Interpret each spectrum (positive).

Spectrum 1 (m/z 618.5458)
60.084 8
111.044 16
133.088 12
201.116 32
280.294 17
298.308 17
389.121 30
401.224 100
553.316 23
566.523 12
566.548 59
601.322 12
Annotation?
Ion formula C37H73NNaO4+; adduct and structure open. This ion alone may not settle the call. Observed at 675 s.

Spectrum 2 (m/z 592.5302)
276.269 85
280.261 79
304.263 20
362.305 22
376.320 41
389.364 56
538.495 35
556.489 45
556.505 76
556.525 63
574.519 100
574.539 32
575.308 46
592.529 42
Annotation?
A weak lead: Cer 37:3;O3, C37H69NO4, [M+H]+. Observed at 675 s.
Peak formulas, by exact mass: 592.529 precursor; 574.519 C37H68NO3+ (loss of H2O); 389.364 C23H49O4+; 376.320 C24H42NO2+; 362.305 C23H40NO2+; 304.263 C20H34NO+; 276.269 C19H34N+

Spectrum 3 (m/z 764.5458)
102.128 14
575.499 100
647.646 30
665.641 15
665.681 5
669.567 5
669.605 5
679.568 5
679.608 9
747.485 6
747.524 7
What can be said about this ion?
Ion formula probably C40H79NO10P+. This scan alone may not settle the call. Observed at 677 s.
Peak formulas, by exact mass: 747.524 C40H76O10P+ (loss of NH3); 669.567 C40H77O7+ (loss of H2NO3P)

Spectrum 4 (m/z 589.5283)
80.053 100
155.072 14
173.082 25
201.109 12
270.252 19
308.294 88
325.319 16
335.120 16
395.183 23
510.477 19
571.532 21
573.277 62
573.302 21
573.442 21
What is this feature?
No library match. No formula scored well. Observed at 679 s.

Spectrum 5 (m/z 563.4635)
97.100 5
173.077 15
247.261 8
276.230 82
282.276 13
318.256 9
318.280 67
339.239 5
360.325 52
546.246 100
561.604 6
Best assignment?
Ion formula probably C33H64NaO5+. This ion alone may not settle the call. Observed at 680 s.
Peak formulas, by exact mass: 173.077 C6H14NaO4+; 97.100 C7H13+

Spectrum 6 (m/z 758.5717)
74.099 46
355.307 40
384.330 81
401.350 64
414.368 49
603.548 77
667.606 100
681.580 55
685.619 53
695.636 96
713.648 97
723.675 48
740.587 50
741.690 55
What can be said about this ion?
Ion formula probably C42H81NO8P+. Observed at 680 s.

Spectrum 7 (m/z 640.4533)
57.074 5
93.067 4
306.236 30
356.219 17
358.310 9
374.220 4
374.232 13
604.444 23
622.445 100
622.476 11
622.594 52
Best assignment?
Ion formula probably C34H67NNaO6S+. This ion alone may not settle the call. Observed at 688 s.
Peak formulas, by exact mass: 622.445 C34H65NNaO5S+ (loss of H2O); 374.232 C17H37NNaO4S+; 358.310 C22H41NNaO+

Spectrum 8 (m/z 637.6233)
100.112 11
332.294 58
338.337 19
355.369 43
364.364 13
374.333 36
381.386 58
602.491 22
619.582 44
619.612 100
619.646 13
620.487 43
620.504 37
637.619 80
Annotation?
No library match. Tentative formulas, best first: C40H81N2O3+, score 0.89. If right, neutral C40H80N2O3, [M+H]+. Assuming C40H81N2O3+: assigned ions: 619.612 C40H79N2O2+, 381.386 C24H49N2O+, 355.369 C22H47N2O+, 332.294 C22H38NO+, 100.112 C6H14N+. Neutral losses: H2O to 619.612. Observed at 696 s.

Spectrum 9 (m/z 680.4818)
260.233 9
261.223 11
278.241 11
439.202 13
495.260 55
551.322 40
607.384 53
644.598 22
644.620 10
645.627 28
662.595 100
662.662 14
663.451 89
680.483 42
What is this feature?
Ion formula probably C42H67NO4P+. Observed at 697 s.

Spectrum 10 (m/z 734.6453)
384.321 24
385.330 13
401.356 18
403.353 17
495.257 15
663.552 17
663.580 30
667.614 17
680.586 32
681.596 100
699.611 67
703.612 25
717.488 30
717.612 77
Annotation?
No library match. No formula scored well. Neutral losses: H2O + NH3 to 699.611. Observed at 698 s.

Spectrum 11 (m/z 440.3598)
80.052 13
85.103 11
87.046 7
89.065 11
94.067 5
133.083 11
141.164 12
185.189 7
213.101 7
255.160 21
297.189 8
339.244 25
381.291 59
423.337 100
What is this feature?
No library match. Tentative formulas, best first: C28H46N3O+, score 0.66; C26H47N3NaO+, score 0.14. If right, neutral C28H45N3O, [M+H]+. Assuming C28H46N3O+: assigned ions: 423.337 C28H43N2O+, 381.291 C25H37N2O+, 339.244 C22H31N2O+, 213.101 C13H13N2O+, 185.189 C12H25O+, 141.164 C10H21+. Neutral losses: NH3 to 423.337. Observed at 698 s.

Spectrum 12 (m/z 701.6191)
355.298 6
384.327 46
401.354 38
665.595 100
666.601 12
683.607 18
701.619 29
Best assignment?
[M+H]+ of C44H80N2O4; a weak lead is CCCCCCC(O)CCCCCCCCCCC(=O)NCc1cccc(CNC(=O)CCCCCCCCCCC(O)CCCCCC)c1 or something close to it. Class: Fatty Acyls. Observed at 700 s.
Peak formulas, by exact mass: 701.619 precursor; 683.607 C44H79N2O3+ (loss of H2O); 665.595 C44H77N2O2+ (loss of 2 H2O); 401.354 C26H45N2O+; 384.327 C26H42NO+
Structure candidates for C44H80N2O4 [M+H]+, most likely first: CCCCCCC(O)CCCCCCCCCCC(=O)NCc1cccc(CNC(=O)CCCCCCCCCCC(O)CCCCCC)c1 0.55; CCCCCCC(O)CCCCCCCCCCC(=O)NCc1ccc(CNC(=O)CCCCCCCCCCC(O)CCCCCC)cc1 0.05; other 0.40

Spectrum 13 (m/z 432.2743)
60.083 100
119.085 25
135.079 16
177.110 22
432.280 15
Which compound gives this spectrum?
Ion formula C25H38NO5+; adduct and structure open. This ion alone may not settle the call. Some main peaks are unassigned, so the spectrum may be mixed. Observed at 701 s.

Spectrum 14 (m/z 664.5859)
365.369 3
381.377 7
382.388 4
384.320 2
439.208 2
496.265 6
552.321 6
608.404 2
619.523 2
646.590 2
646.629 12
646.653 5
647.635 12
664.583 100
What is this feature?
Ion formula probably C39H79NNaO5+. This ion alone may not settle the call. Observed at 704 s.

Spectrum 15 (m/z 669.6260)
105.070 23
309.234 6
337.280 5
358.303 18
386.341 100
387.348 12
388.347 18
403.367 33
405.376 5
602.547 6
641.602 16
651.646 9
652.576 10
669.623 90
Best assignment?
Ion formula probably C42H82N2NaO2+. This ion alone may not settle the call. Observed at 707 s.
Peak formulas, by exact mass: 669.623 precursor; 405.376 C27H49O2+; 386.341 C24H45NNaO+; 337.280 C18H38N2NaO2+; 105.070 C8H9+

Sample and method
Source given for the study: unidentified soil organisms
Acquired on: TripleTOF 5600
Method: positive mode, TripleTOF 5600
Material: soil
Data set: Nitrogen deposition soil samples
Tags: untargeted soil metabolomics
Repository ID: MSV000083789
